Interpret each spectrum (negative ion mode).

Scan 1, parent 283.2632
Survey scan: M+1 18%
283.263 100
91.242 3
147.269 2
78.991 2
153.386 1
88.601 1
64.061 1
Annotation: Tentative composition C18H35O2-. This scan alone may not settle the call. It comes off at 252 s. CE 35.

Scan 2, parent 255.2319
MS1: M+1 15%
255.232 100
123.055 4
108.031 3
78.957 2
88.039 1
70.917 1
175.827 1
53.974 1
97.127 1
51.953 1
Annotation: Tentative composition C16H31O2-. It comes off at 226 s. CE 35.

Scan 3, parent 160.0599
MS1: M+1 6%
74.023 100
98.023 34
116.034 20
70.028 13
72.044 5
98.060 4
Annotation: Likely N-acetyl-threonine, CC(=O)NC(C(=O)O)C(C)O (C6H11NO4, [M-H]-). Some main peaks are unassigned, so the spectrum may be mixed. It comes off at 252 s. CE 40.

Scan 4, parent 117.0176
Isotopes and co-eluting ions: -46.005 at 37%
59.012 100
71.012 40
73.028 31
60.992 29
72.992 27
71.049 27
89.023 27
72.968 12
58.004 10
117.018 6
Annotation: Precursor loses CO to 89.023, CO2 to 73.028, CH2O2 to 71.012. It comes off at 245 s. CE 35.

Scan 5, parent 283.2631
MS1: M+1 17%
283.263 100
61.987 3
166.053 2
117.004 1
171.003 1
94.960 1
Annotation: Ion formula C18H35O2-; adduct and structure open. It comes off at 197 s. CE 35.

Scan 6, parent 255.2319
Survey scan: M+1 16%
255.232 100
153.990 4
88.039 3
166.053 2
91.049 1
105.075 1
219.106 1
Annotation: Tentative composition C16H31O2-. It comes off at 200 s. CE 35.

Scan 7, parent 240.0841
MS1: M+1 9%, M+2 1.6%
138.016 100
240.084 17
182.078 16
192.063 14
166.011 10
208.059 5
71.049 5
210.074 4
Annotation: Ion formula C9H15NNaO5-; adduct and structure open. Another ion of the same compound would help confirm this. Some main peaks are unassigned, so the spectrum may be mixed. It comes off at 194 s. CE 35.

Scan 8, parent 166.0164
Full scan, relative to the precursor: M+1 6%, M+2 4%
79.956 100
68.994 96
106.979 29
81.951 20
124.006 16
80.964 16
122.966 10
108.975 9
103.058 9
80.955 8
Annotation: Reads as inorganic or metal-containing ion. (p = 0.80). It comes off at 242 s. CE 35.

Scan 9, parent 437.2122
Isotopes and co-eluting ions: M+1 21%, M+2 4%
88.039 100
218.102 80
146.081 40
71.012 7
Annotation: Ion formula C18H33N2O10-; adduct and structure open. It comes off at 191 s. CE 35.

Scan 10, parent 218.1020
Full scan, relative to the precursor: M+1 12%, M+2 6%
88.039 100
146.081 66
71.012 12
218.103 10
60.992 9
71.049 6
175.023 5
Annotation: [M-H]- of C9H17NO5: pantothenic acid, CC(C)(CO)C(O)C(=O)NCCC(=O)O. It comes off at 255 s. CE 35.

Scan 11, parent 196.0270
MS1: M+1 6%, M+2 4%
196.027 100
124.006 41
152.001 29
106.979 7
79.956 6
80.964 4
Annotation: Ion C5H10NO5S-, likely [M-H]- of C5H11NO5S; structure open. It comes off at 238 s. CE 35.

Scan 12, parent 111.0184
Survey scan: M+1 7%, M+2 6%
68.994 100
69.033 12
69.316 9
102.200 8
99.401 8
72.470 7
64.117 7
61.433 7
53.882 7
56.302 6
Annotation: Reads as inorganic or metal-containing ion. This scan alone may not settle the call. (p = 0.78). It comes off at 229 s. CE 35.

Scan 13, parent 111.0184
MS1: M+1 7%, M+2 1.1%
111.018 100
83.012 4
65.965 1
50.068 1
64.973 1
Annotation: Reads as inorganic or metal-containing ion. This scan alone may not settle the call. (p = 0.78). It comes off at 255 s. CE 35.

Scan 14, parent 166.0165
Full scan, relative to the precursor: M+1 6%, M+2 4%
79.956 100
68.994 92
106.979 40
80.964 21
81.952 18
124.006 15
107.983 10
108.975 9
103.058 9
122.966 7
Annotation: Reads as inorganic or metal-containing ion. (p = 0.80). It comes off at 216 s. CE 35.

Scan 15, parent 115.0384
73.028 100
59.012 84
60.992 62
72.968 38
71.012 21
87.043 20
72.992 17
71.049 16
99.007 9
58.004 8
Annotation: Precursor loses C2H2O to 73.028. The spectrum may be mixed. It comes off at 191 s. CE 35.

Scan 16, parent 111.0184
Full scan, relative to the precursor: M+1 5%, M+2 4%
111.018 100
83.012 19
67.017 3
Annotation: Reads as inorganic or metal-containing ion. This scan alone may not settle the call. (p = 0.78). It comes off at 226 s. CE 35.

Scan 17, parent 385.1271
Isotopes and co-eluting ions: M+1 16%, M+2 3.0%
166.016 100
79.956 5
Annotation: Not annotated. It comes off at 219 s. CE 35.

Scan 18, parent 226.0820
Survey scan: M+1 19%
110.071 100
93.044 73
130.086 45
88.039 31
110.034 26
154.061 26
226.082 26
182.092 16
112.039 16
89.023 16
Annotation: Ion C9H12N3O4-, likely [M-H]- of C9H13N3O4; structure open. It comes off at 261 s. CE 35.

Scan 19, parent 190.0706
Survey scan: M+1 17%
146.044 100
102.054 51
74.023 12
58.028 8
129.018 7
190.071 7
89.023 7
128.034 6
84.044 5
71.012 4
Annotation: Tentative composition C7H12NO5-. Another ion of the same compound would help confirm this. Some main peaks are unassigned, so the spectrum may be mixed. It comes off at 210 s. CE 35.

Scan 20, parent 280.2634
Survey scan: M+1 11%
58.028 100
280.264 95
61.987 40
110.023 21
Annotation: Ion formula C18H34NO-; adduct and structure open. This scan alone may not settle the call. It comes off at 249 s. CE 35.

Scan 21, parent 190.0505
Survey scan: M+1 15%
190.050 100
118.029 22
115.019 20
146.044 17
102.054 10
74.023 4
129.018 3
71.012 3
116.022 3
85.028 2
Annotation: Tentative composition C10H8NO3-. (p = 0.73). It comes off at 242 s. CE 35.

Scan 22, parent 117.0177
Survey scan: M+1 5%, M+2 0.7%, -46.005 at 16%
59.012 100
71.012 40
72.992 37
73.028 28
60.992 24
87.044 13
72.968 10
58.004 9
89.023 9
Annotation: Precursor loses CO2 to 73.028, CH2O2 to 71.012. It comes off at 216 s. CE 35.

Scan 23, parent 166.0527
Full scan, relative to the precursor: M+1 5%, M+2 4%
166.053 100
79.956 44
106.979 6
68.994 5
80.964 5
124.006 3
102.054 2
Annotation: Reads as inorganic or metal-containing ion. This scan alone may not settle the call. (p = 0.78). It comes off at 258 s. CE 35.

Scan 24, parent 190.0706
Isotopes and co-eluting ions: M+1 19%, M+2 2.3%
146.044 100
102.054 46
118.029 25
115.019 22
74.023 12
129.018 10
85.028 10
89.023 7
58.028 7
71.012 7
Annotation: Tentative composition C7H12NO5-. The call may need more than this one scan. It comes off at 235 s. CE 35.

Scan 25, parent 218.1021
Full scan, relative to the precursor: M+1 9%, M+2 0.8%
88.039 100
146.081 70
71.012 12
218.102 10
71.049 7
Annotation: [M-H]- of C9H17NO5: pantothenic acid, CC(C)(CO)C(O)C(=O)NCCC(=O)O. It comes off at 203 s. CE 35.

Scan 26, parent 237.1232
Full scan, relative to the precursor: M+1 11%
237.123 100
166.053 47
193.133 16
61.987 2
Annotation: Tentative composition C12H17N2O3-. This scan alone may not settle the call. It comes off at 236 s. CE 35.

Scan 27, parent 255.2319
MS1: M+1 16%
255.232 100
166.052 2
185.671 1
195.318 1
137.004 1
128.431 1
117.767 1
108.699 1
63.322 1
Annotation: Tentative composition C16H31O2-. This scan alone may not settle the call. It comes off at 252 s. CE 35.

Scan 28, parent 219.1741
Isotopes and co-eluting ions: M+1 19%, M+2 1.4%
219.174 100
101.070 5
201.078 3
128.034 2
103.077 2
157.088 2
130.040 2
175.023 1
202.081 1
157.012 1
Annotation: Tentative composition C15H23O-. This scan alone may not settle the call. It comes off at 265 s. CE 35.

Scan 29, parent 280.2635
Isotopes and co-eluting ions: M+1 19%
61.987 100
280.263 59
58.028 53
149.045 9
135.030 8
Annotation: Ion formula C18H34NO-; adduct and structure open. This scan alone may not settle the call. It comes off at 185 s. CE 35.

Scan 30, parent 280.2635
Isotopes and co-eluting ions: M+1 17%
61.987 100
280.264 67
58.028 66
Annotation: Tentative composition C18H34NO-. This scan alone may not settle the call. It comes off at 213 s. CE 35.

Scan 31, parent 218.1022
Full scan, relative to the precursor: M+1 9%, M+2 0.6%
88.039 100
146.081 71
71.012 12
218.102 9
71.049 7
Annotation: [M-H]- of C9H17NO5: pantothenic acid, CC(C)(CO)C(O)C(=O)NCCC(=O)O. It comes off at 229 s. CE 35.

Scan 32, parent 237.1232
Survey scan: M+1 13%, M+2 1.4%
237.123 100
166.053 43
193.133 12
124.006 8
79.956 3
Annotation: Tentative composition C12H17N2O3-. This scan alone may not settle the call. It comes off at 207 s. CE 35.

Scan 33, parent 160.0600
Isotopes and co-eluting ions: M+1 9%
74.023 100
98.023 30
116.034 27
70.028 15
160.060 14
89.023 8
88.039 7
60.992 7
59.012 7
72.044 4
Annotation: Likely N-acetyl-threonine, CC(=O)NC(C(=O)O)C(C)O (C6H11NO4, [M-H]-). Some main peaks are unassigned, so the spectrum may be mixed. It comes off at 226 s. CE 35.

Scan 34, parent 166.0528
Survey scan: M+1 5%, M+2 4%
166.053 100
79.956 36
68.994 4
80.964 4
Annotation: Reads as inorganic or metal-containing ion. This scan alone may not settle the call. (p = 0.78). It comes off at 204 s. CE 35.

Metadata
Source: Mus musculus
MS platform: Thermo Q Exactive Orbitrap
Study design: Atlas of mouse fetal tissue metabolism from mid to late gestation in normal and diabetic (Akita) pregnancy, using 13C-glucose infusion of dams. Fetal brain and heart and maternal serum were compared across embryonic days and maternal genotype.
This injection: health: diabetic pregnancy (hyperglycemic); treatment: 13C-glucose infusion of dam for 3 hours; time: embryonic day 15; genotype: Akita diabetic dam; material: fetal brain
Project: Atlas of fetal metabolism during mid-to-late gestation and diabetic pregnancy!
